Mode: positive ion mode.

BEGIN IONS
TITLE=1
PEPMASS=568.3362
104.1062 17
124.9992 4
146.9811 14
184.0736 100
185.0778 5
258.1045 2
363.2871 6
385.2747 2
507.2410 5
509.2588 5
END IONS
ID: Probably LPC 22:6, C30H50NO7P, as [M+H]+. (p = 0.81). RT 352 s.
Assigned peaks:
363.2871 C23H39O3+
184.0736 C5H15NO4P+
104.1062 C5H14NO+

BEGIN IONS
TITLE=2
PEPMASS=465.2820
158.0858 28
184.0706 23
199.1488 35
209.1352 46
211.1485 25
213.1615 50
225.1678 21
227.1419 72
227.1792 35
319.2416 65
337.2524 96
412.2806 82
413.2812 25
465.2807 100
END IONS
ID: Best ion formula, uncertain: C26H41O7+. RT 373 s.

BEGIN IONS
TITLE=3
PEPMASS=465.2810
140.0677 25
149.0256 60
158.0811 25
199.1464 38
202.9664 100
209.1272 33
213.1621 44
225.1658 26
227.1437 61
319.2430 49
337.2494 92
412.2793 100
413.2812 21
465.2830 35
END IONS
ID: Low-mass fragments fit 158.0811 C7H12NO3+. Formula: undetermined. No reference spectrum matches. RT 378 s.

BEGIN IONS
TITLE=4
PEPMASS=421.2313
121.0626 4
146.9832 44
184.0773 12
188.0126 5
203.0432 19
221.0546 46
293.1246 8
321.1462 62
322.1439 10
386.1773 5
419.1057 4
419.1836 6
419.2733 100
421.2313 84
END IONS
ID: The ion is C18H39NaO7P+. A better scan would help confirm this. RT 392 s.

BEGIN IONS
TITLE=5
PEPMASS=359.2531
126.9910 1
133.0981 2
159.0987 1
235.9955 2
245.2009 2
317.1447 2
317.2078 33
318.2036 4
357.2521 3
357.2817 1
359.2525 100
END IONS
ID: C21H36NaO3+; most likely C21H36O3 as [M+Na]+. No structure assigned. A better scan would help confirm this. (p = 0.80). RT 449 s.
Assigned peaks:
359.2525 C21H36NaO3+ (precursor)
317.2078 C18H30NaO3+ (loss of C3H6)

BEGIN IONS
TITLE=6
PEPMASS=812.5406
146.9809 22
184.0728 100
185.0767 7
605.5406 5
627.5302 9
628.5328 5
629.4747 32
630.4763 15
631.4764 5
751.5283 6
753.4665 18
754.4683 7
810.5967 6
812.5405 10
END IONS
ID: Best ion formula, uncertain: C42H80NNaO10P+. Likely class: Glycerophospholipids. (p = 0.62). RT 454 s.
Assigned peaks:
812.5405 C42H80NNaO10P+ (precursor)
753.4665 C39H71NaO10P+ (loss of C3H9N)
146.9809 C2H5NaO4P+

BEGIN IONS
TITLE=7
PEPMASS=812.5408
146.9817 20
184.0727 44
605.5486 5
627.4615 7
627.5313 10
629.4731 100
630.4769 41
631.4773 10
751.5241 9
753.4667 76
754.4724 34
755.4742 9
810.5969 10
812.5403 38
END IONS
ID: Tentatively the lipid PC 34:2;O2 (C42H80NO10P, [M+Na]+). (p = 0.61). RT 456 s.
Assigned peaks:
812.5403 C42H80NNaO10P+ (precursor)
753.4667 C39H71NaO10P+ (loss of C3H9N)
751.5241 C41H77NaO8P+ (loss of CH3NO2)
146.9817 C2H5NaO4P+

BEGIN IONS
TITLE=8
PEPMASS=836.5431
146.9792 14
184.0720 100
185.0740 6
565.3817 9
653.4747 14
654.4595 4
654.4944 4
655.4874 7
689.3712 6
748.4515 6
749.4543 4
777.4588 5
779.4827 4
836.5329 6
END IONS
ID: Probably PC 38:7;O2, C46H78NO10P, as [M+H]+. (p = 0.73). RT 468 s.
Assigned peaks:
836.5329 C46H79NO10P+ (precursor)
748.4515 C41H67NO9P+ (loss of C5H12O)
565.3817 C29H58O8P+
184.0720 C5H15NO4P+
146.9792 C3HNO6+•

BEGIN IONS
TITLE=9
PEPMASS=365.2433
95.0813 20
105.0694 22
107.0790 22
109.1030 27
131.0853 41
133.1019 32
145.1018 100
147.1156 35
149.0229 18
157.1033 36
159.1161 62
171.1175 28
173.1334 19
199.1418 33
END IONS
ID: Low-mass fragments fit 171.1175 C13H15+, 159.1161 C12H15+, 145.1018 C11H13+, 131.0853 C10H11+, 105.0694 C8H9+. Formula: undetermined. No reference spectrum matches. RT 473 s.

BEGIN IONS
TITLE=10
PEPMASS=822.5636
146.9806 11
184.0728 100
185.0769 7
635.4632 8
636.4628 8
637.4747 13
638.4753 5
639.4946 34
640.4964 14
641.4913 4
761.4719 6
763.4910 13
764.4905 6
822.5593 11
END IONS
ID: Tentatively the lipid PC 38:6;O (C46H80NO9P, [M+H]+). (p = 0.54). RT 480 s.
Assigned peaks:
822.5593 C46H81NO9P+ (precursor)
763.4910 C43H72O9P+ (loss of C3H9N)
637.4747 C34H70O8P+ (loss of C12H11NO)
635.4632 C34H68O8P+ (loss of C12H13NO)
184.0728 C5H15NO4P+

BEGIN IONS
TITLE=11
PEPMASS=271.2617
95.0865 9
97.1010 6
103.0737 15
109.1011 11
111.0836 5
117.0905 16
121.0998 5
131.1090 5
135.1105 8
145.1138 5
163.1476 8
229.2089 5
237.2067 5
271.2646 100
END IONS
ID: Low-mass fragments fit 97.1010 C7H13+. Formula: undetermined. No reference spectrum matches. RT 498 s.

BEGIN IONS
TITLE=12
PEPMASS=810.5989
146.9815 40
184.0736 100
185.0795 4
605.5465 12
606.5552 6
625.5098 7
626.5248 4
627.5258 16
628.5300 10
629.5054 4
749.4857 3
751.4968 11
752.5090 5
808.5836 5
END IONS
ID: C46H85NO8P+; most likely C46H84NO8P as [M+H]+. No structure assigned. Likely class: Glycerophospholipids. A better scan would help confirm this. (p = 0.81). RT 508 s.
Assigned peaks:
628.5300 C40H70NO4+ (loss of C6H15O4P)
605.5465 C39H73O4+
184.0736 C5H15NO4P+

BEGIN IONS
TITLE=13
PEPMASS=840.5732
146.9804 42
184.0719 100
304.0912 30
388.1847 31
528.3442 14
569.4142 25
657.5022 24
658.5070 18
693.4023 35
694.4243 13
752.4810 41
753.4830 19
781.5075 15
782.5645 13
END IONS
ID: Best ion formula, uncertain: C46H83NO10P+. Likely class: Glycerophospholipids. (p = 0.79). RT 518 s.
Assigned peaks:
782.5645 C44H81NO8P+ (loss of C2H2O2)
752.4810 C41H71NO9P+ (loss of C5H12O)
569.4142 C29H62O8P+
528.3442 C28H51NO6P+
184.0719 C5H15NO4P+
146.9804 C3HNO6+•

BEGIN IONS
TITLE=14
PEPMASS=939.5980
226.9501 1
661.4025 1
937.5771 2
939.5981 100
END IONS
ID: Best ion formula, uncertain: C51H88O13P+. A better scan would help confirm this. RT 519 s.

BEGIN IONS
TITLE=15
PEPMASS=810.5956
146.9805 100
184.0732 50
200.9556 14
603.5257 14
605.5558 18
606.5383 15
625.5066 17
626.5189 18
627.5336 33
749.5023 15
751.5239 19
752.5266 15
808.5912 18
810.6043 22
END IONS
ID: Best ion formula, uncertain: C46H85NO8P+. RT 541 s.

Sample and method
Source given for the study: animalia
Acquired on: maXis
Preparation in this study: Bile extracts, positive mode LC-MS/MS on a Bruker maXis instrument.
Material: bile
Method: positive mode LC-MS/MS, maXis
Title: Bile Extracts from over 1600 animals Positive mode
